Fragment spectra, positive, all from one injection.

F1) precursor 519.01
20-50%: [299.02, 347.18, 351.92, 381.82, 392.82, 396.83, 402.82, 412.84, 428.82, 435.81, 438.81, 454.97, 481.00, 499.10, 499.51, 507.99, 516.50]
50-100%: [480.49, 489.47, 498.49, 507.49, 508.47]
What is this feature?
Likely inorganic or metal-containing ion. (p = 0.65). Retention time: 2999 s.

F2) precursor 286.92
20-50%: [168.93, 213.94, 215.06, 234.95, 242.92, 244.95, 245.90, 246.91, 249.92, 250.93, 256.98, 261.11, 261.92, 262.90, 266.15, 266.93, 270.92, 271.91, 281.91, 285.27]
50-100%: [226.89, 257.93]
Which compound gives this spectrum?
Likely inorganic or metal-containing ion. (p = 0.65). Retention time: 2989 s.

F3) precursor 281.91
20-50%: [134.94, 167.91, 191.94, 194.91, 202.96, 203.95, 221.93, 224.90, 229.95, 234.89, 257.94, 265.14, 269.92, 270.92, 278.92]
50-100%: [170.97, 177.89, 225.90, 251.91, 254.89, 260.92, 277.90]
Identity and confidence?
Likely inorganic or metal-containing ion. (p = 0.65). Retention time: 2992 s.

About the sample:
Species: Mus musculus
Mass spectrometer: maXis
Material: brain
Data set: Autism MIA mouse model 20140808
Keywords: proteomics
MassIVE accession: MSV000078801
